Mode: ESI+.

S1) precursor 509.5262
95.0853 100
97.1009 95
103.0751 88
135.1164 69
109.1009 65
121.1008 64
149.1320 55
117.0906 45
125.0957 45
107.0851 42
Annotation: [M+H]+ of C34H68O2; a weak lead is Methyl Tritriacontanoate, CCCCCCCCCCCCCCCCCCCCCCCCCCCCCCCCC(=O)OC or something close to it. Class: Fatty Acyls. Eluted at 69.0 min.
Annotated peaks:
  95.0853 C7H11+
  97.1009 C7H13+
  103.0751 C5H11O2+
  107.0851 C8H11+
  109.1009 C8H13+
  117.0906 C6H13O2+
  121.1008 C9H13+
  125.0957 C8H13O+
  135.1164 C10H15+
  149.1320 C11H17+
Structure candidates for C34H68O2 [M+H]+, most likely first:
  Methyl Tritriacontanoate, CCCCCCCCCCCCCCCCCCCCCCCCCCCCCCCCC(=O)OC, p=0.14
  decyl tetracosanoate, CCCCCCCCCCCCCCCCCCCCCCCC(=O)OCCCCCCCCCC, p=0.08
  octyl hexacosanoate, CCCCCCCCCCCCCCCCCCCCCCCCCC(=O)OCCCCCCCC, p=0.06
  something else, p=0.72

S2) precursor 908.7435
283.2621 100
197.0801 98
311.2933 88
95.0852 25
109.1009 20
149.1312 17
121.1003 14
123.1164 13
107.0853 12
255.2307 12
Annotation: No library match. No formula scored well. By mass alone: 123.1164 C9H15+, 121.1003 C9H13+, 109.1009 C8H13+, 107.0853 C8H11+, 95.0852 C7H11+. Eluted at 69.5 min.

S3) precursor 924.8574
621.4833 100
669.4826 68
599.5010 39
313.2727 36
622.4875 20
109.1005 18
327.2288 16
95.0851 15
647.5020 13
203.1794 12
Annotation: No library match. No formula scored well. By mass alone: 109.1005 C8H13+, 95.0851 C7H11+. Eluted at 69.8 min.

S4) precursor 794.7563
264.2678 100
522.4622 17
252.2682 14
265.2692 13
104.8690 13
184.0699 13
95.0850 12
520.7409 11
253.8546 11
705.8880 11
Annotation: Best ion formula, uncertain: C50H100NO5+. Eluted at 69.1 min.
Annotated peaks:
  95.0850 C7H11+
  252.2682 C17H34N+
  264.2678 C18H34N+
Structure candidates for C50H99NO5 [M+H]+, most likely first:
  CCCCCCCCCCCCCC=CC(O)C(CO)NC(=O)CCCCCCCCCCCCCCCOCCCCCCCCCCCCCCCCO, p=0.29
  something else, p=0.71

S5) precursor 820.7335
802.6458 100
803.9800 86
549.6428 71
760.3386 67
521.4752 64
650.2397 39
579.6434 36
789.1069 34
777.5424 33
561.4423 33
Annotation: Best ion formula, uncertain: C51H98NO6+. Eluted at 69.8 min.

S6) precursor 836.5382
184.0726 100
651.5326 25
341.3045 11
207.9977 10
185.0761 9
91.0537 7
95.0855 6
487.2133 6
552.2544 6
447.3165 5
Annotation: Tentatively the lipid PS 40:6 (C46H78NO10P, [M+H]+). A better scan would help confirm this. Eluted at 69.2 min.
Annotated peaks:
  91.0537 C7H7+
  95.0855 C7H11+
  184.0726 C5H15NO4P+
  341.3045 C21H41O3+

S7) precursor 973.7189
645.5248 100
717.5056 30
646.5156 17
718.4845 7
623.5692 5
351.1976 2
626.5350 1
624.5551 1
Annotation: Best ion formula, uncertain: C63H98NaO6+. Eluted at 69.1 min.
Annotated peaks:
  623.5692 C41H76NaO2+
  645.5248 C44H69O3+
  646.5156 C40H70O6+•

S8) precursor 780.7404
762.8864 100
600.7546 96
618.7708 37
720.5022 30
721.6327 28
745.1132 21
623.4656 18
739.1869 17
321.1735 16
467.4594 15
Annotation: Best ion formula, uncertain: C49H98NO5+. Eluted at 69.8 min.

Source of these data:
Species: Mus musculus
MS platform: LTQ Orbitrap Velos
Preparation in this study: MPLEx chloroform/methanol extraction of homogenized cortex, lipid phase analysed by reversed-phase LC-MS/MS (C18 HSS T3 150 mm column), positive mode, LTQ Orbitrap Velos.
Material: brain cortex
Strain: C57BL/6J
Time: 4 days
Method: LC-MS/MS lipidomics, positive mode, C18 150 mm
Extract: MPLEx chloroform/methanol, lipid phase
Treatment: mock (PBS)
Project: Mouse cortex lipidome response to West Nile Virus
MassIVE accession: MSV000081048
